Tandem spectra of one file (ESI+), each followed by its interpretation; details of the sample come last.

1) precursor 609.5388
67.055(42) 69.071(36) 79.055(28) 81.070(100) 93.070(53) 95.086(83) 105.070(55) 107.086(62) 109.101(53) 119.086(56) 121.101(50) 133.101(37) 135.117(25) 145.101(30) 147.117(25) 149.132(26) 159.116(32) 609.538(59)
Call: Formula candidates: C45H69+ (100% of fragment height). Assuming C45H69+: main product ions: 159.116 C12H15+, 149.132 C11H17+, 147.117 C11H15+, 145.101 C11H13+, 135.117 C10H15+, 133.101 C10H13+, 121.101 C9H13+, 119.086 C9H11+, 109.101 C8H13+, 107.086 C8H11+, 105.070 C8H9+, 95.086 C7H11+, 93.070 C7H9+, 81.070 C6H9+, 79.055 C6H7+, 69.071 C5H9+, 67.055 C5H7+. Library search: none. Collision energy 27.5.

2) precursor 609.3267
55.055(38)[C4H7+] 57.034(23)[C3H5O+] 67.055(63)[C5H7+] 79.055(60)[C6H7+] 81.034(100)[C5H5O+] 81.070(51)[C6H9+] 83.050(26)[C5H7O+] 85.029(26)[C4H5O2+] 91.055(48)[C7H7+] 93.070(58)[C7H9+] 95.049(33)[C6H7O+] 97.029(21)[C5H5O2+] 105.070(36)[C8H9+] 107.086(38)[C8H11+] 119.086(23)[C9H11+] 135.117(24)[C10H15+] 447.275(23)[C26H39O6+] 609.325(80)[C32H49O11+ (precursor)]
Call: Tentative composition C32H49O11+. Estimated probability 0.81. Collision energy 27.5.

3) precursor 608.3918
55.055(12)[C4H7+] 57.071(36)[C4H9+] 67.055(100)[C5H7+] 69.070(11)[C5H9+] 71.086(27)[C5H11+] 81.070(39)[C6H9+] 83.086(13)[C6H11+] 85.102(14)[C6H13+] 91.055(17)[C7H7+] 93.070(17)[C7H9+] 95.086(30)[C7H11+] 107.086(10)[C8H11+] 109.101(66)[C8H13+] 119.085(15)[C9H11+] 173.117(11)[C9H17O3+] 198.149(13)[C11H20NO2+] 467.372(99)[C28H51O5+] 590.380(15)[C30H57NO8P+ (loss of H2O)]
Call: A weak lead: PE 25:1;O, C30H58NO9P, [M+H]+. Estimated probability 0.63. Collision energy 27.5.

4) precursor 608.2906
81.070(22)[C6H9+] 85.029(16)[C4H5O2+] 93.070(96)[C7H9+] 95.086(21)[C7H11+] 105.070(16)[C8H9+] 107.086(30)[C8H11+] 109.065(14)[C7H9O+] 119.086(22)[C9H11+] 121.065(54)[C8H9O+] 121.101(65)[C9H13+] 135.080(15)[C9H11O+] 163.148(32)[C12H19+] 175.075(16)[C11H11O2+] 175.148(21)[C13H19+] 203.143(18)[C14H19O+] 231.137(25)[C15H19O2+] 249.148(33)[C15H21O3+] 267.158(100)[C15H23O4+]
Call: Tentative composition C27H46NO14+. Estimated probability 0.61. Collision energy 27.5.

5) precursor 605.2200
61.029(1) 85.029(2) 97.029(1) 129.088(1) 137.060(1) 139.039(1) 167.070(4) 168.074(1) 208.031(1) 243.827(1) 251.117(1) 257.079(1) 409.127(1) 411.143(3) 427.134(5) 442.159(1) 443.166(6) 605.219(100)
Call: Ion C28H38NaO13+, likely [M+Na]+ of C28H38O13; structure open. Collision energy 27.5.

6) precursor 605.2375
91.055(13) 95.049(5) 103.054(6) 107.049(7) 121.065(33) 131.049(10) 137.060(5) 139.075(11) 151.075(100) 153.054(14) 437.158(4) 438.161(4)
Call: Formula candidates: C34H37O10+ (96% of fragment height). If right, neutral C34H36O10, [M+H]+. Assuming C34H37O10+: assigned ions: 153.054 C8H9O3+, 151.075 C9H11O2+, 139.075 C8H11O2+, 137.060 C8H9O2+, 131.049 C9H7O+, 121.065 C8H9O+, 107.049 C7H7O+, 103.054 C8H7+, 95.049 C6H7O+, 91.055 C7H7+. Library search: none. Collision energy 27.5.

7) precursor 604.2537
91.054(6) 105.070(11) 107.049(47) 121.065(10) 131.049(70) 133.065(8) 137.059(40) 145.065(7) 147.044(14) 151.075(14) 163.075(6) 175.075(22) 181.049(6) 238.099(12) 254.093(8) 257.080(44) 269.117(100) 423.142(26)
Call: Formula candidates: C34H38NO9+ (100% of fragment height). If right, neutral C34H37NO9, [M+H]+. Assuming C34H38NO9+: main product ions: 423.142 C24H23O7+, 269.117 C17H17O3+, 257.080 C15H13O4+, 181.049 C9H9O4+, 175.075 C11H11O2+, 163.075 C10H11O2+, 151.075 C9H11O2+, 147.044 C9H7O2+, 145.065 C10H9O+, 137.059 C8H9O2+, 133.065 C9H9O+, 131.049 C9H7O+, 121.065 C8H9O+, 107.049 C7H7O+, 105.070 C8H9+, 91.054 C7H7+. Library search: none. Collision energy 27.5.

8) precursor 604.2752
65.039(7)[C5H5+] 87.044(8)[C4H7O2+] 110.036(7) 111.044(12)[C6H7O2+] 121.029(7)[C7H5O2+] 125.060(12)[C7H9O2+] 137.060(7)[C8H9O2+] 153.019(6)[C7H5O4+] 153.054(23)[C8H9O3+] 225.091(6)[C15H13O2+] 240.078(9) 253.085(16)[C16H13O3+] 283.095(9) 299.127(7)[C18H19O4+] 309.112(10)[C19H17O4+] 313.106(11)[C18H17O5+] 327.122(36)[C19H19O5+] 359.148(100)[C20H23O6+]
Call: [M+NH4]+ of C31H38O11; a weak lead is COc1cc(C(O)C(CO)Oc2c(OC)cc(C3Oc4c(OC)cc(CCCO)cc4C3CO)cc2OC)ccc1O or something close to it. Estimated probability 0.51. Collision energy 27.5.
Chance of each structure for C31H38O11 [M+NH4]+: COc1cc(C(O)C(CO)Oc2c(OC)cc(C3Oc4c(OC)cc(CCCO)cc4C3CO)cc2OC)ccc1O, p=0.15; COc1ccc(C(O)C(CO)Oc2c(OC)cc(C3Oc4c(OC)cc(CCCO)cc4C3CO)cc2OC)cc1O, p=0.04; none of these, p=0.81

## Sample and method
Study organism: Cercis glabra
Acquired on: Q Exactive
Title: Reference metabolome of Cercis glabra, several tissues, redundant spectra removed
